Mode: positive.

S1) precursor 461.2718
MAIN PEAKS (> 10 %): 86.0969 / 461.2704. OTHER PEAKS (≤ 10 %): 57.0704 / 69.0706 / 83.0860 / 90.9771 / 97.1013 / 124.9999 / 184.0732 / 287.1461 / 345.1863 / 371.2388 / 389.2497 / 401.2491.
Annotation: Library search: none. No confident formula. Low-mass fragments fit 97.1013 C7H13+, 86.0969 C5H12N+, 83.0860 C6H11+, 69.0706 C5H9+, 57.0704 C4H9+. Observed at 69.1 min.

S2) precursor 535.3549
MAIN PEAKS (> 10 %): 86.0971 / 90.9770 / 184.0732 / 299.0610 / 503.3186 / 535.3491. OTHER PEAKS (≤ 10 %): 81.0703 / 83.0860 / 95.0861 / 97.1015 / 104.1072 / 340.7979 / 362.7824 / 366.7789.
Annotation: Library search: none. No confident formula. Low-mass fragments fit 104.1072 C5H14NO+, 97.1015 C7H13+, 95.0861 C7H11+, 86.0971 C5H12N+, 83.0860 C6H11+, 81.0703 C6H9+. Observed at 69.1 min.

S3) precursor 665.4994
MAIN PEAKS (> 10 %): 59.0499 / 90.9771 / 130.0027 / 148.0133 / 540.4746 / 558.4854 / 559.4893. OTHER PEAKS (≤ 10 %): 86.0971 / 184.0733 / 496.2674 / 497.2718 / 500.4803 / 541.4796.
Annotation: Ion formula C36H71N2NaO5P+; adduct and structure open. This ion alone may not settle the call. Observed at 68.8 min.

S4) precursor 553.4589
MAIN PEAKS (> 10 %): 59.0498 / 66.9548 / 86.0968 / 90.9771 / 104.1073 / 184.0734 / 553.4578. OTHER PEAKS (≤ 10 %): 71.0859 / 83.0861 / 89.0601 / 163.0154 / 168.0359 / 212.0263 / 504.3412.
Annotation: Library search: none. No confident formula. Low-mass fragments fit 104.1073 C5H14NO+, 89.0601 C4H9O2+, 86.0968 C5H12N+, 83.0861 C6H11+, 71.0859 C5H11+, 59.0498 C3H7O+. Possible markers: 104.1073 (choline). Observed at 69.0 min.

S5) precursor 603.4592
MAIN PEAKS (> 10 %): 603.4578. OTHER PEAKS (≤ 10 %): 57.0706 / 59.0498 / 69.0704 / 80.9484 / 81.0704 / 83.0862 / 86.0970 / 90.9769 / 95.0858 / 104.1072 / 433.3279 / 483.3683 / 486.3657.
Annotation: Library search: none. No confident formula. Low-mass fragments fit 104.1072 C5H14NO+, 95.0858 C7H11+, 86.0970 C5H12N+, 83.0862 C6H11+, 81.0704 C6H9+, 69.0704 C5H9+, 59.0498 C3H7O+, 57.0706 C4H9+. Possible markers: 86.0970 (leucine or isoleucine immonium). Observed at 69.0 min.

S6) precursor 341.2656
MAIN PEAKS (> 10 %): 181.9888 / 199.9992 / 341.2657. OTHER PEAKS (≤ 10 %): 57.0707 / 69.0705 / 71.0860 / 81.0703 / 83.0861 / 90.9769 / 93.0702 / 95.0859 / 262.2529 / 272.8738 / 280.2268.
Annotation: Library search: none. No confident formula. Low-mass fragments fit 95.0859 C7H11+, 93.0702 C7H9+, 83.0861 C6H11+, 81.0703 C6H9+, 71.0860 C5H11+, 69.0705 C5H9+. Observed at 69.1 min.

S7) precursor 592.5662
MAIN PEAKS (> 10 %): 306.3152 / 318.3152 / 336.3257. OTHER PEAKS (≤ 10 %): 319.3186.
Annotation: Ion formula C38H74NO3+; adduct and structure open. Observed at 69.3 min.

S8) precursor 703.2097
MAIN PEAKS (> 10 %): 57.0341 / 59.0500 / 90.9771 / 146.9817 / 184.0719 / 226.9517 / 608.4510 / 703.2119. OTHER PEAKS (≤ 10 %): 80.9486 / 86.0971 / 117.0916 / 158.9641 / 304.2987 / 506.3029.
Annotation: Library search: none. No confident formula. Low-mass fragments fit 117.0916 C6H13O2+, 86.0971 C5H12N+, 57.0341 C3H5O+. Observed at 69.4 min.

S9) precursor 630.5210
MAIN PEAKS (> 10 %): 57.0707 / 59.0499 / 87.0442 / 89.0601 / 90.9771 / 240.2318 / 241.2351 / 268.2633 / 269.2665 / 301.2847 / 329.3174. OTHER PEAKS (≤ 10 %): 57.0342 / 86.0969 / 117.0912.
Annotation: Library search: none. No confident formula. Low-mass fragments fit 117.0912 C6H13O2+, 89.0601 C4H9O2+, 87.0442 C4H7O2+, 86.0969 C5H12N+, 57.0342 C3H5O+. Possible markers: 89.0601 (polyethylene glycol unit). Observed at 69.2 min.

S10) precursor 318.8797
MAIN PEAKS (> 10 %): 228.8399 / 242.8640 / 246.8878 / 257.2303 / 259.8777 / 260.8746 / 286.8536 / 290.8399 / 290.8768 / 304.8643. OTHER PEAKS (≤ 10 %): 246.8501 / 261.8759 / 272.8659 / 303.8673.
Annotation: Reads as inorganic or metal-containing ion. Observed at 69.1 min.

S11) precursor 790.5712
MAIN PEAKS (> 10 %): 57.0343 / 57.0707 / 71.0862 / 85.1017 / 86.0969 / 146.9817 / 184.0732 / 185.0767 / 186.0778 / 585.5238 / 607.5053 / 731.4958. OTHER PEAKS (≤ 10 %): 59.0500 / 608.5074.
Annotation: Tentatively the lipid PC O-36:4 (C44H82NO7P, [M+Na]+). Observed at 69.1 min.
Assigned peaks: 57.0343: C3H5O+; 57.0707: C4H9+; 59.0500: C3H7O+; 71.0862: C5H11+; 85.1017: C6H13+; 86.0969: C5H12N+; 146.9817: C2H5NaO4P+; 585.5238: C37H70NaO3+

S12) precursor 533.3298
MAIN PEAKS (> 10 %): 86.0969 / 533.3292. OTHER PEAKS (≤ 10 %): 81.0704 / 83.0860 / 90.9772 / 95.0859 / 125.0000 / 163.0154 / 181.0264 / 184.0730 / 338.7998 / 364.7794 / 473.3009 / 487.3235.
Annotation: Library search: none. No confident formula. Low-mass fragments fit 95.0859 C7H11+, 86.0969 C5H12N+, 83.0860 C6H11+, 81.0704 C6H9+. Observed at 69.0 min.

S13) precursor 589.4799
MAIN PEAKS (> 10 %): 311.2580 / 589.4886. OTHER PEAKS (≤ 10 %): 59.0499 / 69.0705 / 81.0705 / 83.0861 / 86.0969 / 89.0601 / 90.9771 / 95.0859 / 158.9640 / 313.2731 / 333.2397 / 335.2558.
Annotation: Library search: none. No confident formula. Low-mass fragments fit 95.0859 C7H11+, 89.0601 C4H9O2+, 86.0969 C5H12N+, 83.0861 C6H11+, 81.0705 C6H9+, 69.0705 C5H9+. Observed at 69.5 min.

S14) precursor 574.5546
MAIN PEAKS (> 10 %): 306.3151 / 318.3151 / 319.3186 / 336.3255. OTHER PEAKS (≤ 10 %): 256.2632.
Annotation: Ion formula C38H72NO2+; adduct and structure open. Observed at 69.2 min.

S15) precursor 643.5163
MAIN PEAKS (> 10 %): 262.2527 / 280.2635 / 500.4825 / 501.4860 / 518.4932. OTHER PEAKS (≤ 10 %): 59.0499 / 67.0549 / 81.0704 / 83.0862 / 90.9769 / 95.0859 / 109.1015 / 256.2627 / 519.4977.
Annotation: [M+H]+ of C36H71N2O5P; a weak lead is CCCCCCCCCC=CCCC=CC(O)C(COP(=O)(O)CCN)NC(=O)CCCCCCCCCCCCCCC or something close to it. Likely class: Sphingolipids. Observed at 69.2 min.
Assigned peaks: 59.0499: C3H7O+; 67.0549: C5H7+; 81.0704: C6H9+; 83.0862: C6H11+; 95.0859: C7H11+; 109.1015: C8H13+; 280.2635: C18H34NO+; 500.4825: C34H62NO+; 518.4932: C34H64NO2+
Structure candidates for C36H71N2O5P [M+H]+, most likely first: CCCCCCCCCC=CCCC=CC(O)C(COP(=O)(O)CCN)NC(=O)CCCCCCCCCCCCCCC (0.28); none of these (0.72)

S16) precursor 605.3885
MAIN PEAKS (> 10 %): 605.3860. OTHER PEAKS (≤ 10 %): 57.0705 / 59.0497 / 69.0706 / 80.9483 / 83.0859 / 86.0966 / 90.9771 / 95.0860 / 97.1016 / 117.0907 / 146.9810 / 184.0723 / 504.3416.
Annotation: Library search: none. No confident formula. Low-mass fragments fit 97.1016 C7H13+, 95.0860 C7H11+, 86.0966 C5H12N+, 83.0859 C6H11+, 69.0706 C5H9+, 59.0497 C3H7O+, 57.0705 C4H9+. Observed at 69.0 min.

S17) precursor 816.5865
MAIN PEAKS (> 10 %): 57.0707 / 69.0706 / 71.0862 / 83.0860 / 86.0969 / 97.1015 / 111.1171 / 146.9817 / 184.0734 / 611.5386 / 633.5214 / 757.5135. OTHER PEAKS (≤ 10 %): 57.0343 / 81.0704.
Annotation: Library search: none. No confident formula. Low-mass fragments fit 111.1171 C8H15+, 97.1015 C7H13+, 86.0969 C5H12N+, 83.0860 C6H11+, 81.0704 C6H9+, 71.0862 C5H11+, 69.0706 C5H9+. Observed at 69.3 min.

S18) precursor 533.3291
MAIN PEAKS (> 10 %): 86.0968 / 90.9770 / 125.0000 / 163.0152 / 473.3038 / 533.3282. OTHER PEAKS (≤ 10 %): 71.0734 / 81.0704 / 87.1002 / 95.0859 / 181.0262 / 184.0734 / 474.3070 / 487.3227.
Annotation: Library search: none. No confident formula. Low-mass fragments fit 95.0859 C7H11+, 86.0968 C5H12N+, 81.0704 C6H9+. Observed at 69.5 min.

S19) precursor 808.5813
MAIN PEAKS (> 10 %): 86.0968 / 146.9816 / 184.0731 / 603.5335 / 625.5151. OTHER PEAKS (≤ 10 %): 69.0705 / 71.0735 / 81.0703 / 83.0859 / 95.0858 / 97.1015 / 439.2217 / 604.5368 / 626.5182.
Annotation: Ion C44H84NNaO8P+, likely [M+Na]+ of C44H84NO8P; structure open. Observed at 69.2 min.
Assigned peaks: 86.0968: C5H12N+; 146.9816: C2H5NaO4P+; 603.5335: C37H72NaO4+

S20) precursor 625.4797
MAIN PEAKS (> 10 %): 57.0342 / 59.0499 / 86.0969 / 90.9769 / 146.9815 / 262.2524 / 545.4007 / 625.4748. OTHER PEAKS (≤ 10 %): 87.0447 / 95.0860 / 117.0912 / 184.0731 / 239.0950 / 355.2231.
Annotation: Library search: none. No confident formula. Low-mass fragments fit 117.0912 C6H13O2+, 95.0860 C7H11+, 87.0447 C4H7O2+, 86.0969 C5H12N+, 57.0342 C3H5O+. Observed at 69.0 min.

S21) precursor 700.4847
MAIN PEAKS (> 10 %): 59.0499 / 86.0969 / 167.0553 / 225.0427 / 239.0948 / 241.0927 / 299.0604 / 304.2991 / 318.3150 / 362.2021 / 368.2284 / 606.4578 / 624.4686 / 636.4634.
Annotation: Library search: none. No confident formula. Low-mass fragments fit 86.0969 C5H12N+. Observed at 69.3 min.

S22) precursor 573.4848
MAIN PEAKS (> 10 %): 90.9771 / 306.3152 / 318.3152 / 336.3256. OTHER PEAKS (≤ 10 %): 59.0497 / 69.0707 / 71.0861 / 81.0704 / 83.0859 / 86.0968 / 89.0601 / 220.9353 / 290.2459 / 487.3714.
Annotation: Ion formula probably C35H66NaO4+. This ion alone may not settle the call. Observed at 69.3 min.

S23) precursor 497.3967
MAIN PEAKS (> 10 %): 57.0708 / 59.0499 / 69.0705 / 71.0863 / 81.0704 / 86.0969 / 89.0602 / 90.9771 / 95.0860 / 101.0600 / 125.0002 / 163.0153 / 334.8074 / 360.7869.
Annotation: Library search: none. No confident formula. Low-mass fragments fit 101.0600 C5H9O2+, 95.0860 C7H11+, 89.0602 C4H9O2+, 86.0969 C5H12N+, 81.0704 C6H9+, 71.0863 C5H11+, 69.0705 C5H9+. Possible markers: 89.0602 (polyethylene glycol unit). Observed at 69.4 min.

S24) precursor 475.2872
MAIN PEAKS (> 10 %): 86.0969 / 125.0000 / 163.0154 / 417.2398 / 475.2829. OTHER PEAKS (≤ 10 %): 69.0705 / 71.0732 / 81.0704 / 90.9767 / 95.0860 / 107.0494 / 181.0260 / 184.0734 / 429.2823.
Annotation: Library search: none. No confident formula. Low-mass fragments fit 107.0494 C7H7O+, 95.0860 C7H11+, 86.0969 C5H12N+, 81.0704 C6H9+, 69.0705 C5H9+. Observed at 69.2 min.

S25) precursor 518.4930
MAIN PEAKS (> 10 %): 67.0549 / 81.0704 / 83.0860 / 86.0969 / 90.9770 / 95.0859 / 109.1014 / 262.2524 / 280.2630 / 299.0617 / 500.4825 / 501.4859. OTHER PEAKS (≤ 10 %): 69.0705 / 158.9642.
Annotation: Ion formula C34H64NO2+; adduct and structure open. Observed at 69.4 min.

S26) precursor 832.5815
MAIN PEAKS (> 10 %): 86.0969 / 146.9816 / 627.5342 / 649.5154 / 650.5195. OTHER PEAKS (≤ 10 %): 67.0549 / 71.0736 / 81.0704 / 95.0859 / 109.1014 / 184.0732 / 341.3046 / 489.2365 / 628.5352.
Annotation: Ion C46H84NNaO8P+, likely [M+Na]+ of C46H84NO8P; structure open. Observed at 69.5 min.
Assigned peaks: 86.0969: C5H12N+; 95.0859: C7H11+; 146.9816: C2H5NaO4P+; 627.5342: C39H72NaO4+

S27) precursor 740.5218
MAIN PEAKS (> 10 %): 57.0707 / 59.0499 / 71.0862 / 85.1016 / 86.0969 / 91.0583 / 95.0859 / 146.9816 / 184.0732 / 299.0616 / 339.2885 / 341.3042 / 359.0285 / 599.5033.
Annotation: Ion formula probably C41H75NO8P+. Observed at 69.0 min.
Assigned peaks: 57.0707: C4H9+; 59.0499: C3H7O+; 71.0862: C5H11+; 85.1016: C6H13+; 86.0969: C5H12N+; 95.0859: C7H11+; 184.0732: C5H15NO4P+

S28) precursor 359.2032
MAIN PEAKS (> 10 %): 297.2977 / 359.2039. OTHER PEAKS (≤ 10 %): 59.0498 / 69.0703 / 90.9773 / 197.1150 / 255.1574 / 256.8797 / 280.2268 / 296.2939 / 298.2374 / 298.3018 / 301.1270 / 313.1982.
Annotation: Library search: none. No confident formula. Precursor loses CH2O2 to 313.1982. Low-mass fragments fit 69.0703 C5H9+, 59.0498 C3H7O+. Observed at 69.0 min.

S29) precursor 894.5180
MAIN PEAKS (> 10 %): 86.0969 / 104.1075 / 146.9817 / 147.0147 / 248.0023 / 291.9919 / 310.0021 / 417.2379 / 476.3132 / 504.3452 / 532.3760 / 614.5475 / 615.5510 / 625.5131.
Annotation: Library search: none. No confident formula. Low-mass fragments fit 104.1075 C5H14NO+, 86.0969 C5H12N+. Observed at 69.2 min.

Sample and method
Species: Vulcanidas insolatus
Acquired on: Q Exactive
Preparation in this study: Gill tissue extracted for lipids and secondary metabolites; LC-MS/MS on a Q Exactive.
Material: gill tissue
Project: Bathymodiolus comp
Repository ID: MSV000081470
